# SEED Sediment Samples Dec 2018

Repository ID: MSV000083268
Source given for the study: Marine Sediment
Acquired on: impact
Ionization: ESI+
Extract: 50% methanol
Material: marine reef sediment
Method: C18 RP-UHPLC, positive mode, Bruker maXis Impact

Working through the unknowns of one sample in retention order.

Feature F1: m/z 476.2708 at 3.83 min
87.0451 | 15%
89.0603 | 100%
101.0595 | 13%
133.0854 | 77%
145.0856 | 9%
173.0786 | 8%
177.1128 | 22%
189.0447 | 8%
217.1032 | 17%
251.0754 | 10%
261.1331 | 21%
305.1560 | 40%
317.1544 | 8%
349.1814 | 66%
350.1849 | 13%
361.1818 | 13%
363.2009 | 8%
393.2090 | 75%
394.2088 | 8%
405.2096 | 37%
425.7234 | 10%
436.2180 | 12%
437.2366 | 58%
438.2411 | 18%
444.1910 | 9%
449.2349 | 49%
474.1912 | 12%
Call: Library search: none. No confident formula. Low-mass fragments fit 145.0856 C7H13O3+, 133.0854 C6H13O3+, 101.0595 C5H9O2+. Often a marker: 133.0854 (polyethylene glycol unit); isomers are possible.

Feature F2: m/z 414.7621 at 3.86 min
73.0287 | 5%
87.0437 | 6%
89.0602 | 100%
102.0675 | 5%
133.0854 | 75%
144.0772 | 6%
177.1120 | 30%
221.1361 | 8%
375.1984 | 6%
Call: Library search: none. No confident formula. Low-mass fragments fit 133.0854 C6H13O3+, 89.0602 C4H9O2+, 87.0437 C4H7O2+. Often a marker: 133.0854 (polyethylene glycol unit), 89.0602 (polyethylene glycol unit); isomers are possible.

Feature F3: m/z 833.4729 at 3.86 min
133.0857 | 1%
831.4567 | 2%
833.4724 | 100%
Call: Best ion formula, uncertain: C36H74NaO19+. This scan alone may not settle the call.

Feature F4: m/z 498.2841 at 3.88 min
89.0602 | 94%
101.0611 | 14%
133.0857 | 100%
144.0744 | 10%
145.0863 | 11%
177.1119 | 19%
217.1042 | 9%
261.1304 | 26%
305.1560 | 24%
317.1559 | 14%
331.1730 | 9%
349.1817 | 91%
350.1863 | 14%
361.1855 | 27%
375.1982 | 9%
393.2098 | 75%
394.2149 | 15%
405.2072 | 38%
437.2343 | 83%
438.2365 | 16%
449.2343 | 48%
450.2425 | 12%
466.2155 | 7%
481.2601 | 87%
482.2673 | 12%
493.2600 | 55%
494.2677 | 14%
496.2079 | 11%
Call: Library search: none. No confident formula. Low-mass fragments fit 145.0863 C7H13O3+, 133.0857 C6H13O3+, 89.0602 C4H9O2+. Often a marker: 133.0857 (polyethylene glycol unit), 89.0602 (polyethylene glycol unit); isomers are possible.

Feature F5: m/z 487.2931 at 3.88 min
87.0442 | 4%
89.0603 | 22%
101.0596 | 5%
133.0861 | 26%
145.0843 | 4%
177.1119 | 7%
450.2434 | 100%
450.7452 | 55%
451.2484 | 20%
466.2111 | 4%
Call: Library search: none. No confident formula. Low-mass fragments fit 133.0861 C6H13O3+, 101.0596 C5H9O2+. Often a marker: 133.0861 (polyethylene glycol unit); isomers are possible.

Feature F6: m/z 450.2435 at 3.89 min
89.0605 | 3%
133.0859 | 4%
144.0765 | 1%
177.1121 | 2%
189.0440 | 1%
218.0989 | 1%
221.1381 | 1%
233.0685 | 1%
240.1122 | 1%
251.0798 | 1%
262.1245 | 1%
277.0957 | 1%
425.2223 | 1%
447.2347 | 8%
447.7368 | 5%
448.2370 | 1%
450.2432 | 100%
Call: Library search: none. No confident formula. Low-mass fragments fit 144.0765 C5H10N3O2+, 133.0859 C6H13O3+. Often a marker: 133.0859 (polyethylene glycol unit); isomers are possible.

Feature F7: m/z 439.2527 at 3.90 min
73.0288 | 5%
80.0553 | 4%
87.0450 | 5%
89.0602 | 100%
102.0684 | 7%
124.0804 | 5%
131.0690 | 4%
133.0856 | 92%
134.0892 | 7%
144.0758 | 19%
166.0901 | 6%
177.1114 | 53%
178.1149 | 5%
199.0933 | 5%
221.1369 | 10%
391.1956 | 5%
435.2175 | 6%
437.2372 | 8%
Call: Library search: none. No confident formula. Low-mass fragments fit 133.0856 C6H13O3+, 89.0602 C4H9O2+, 73.0288 C3H5O2+. Often a marker: 133.0856 (polyethylene glycol unit), 89.0602 (polyethylene glycol unit); isomers are possible.

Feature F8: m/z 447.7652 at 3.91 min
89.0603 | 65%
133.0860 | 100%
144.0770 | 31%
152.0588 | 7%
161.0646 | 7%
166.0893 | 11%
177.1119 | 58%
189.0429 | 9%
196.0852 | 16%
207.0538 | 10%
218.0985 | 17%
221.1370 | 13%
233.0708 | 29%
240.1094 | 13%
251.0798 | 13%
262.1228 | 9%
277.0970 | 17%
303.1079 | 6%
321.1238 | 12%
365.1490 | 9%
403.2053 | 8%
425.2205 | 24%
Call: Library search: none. No confident formula. Low-mass fragments fit 144.0770 C5H10N3O2+, 133.0860 C6H13O3+. Often a marker: 133.0860 (polyethylene glycol unit); isomers are possible.
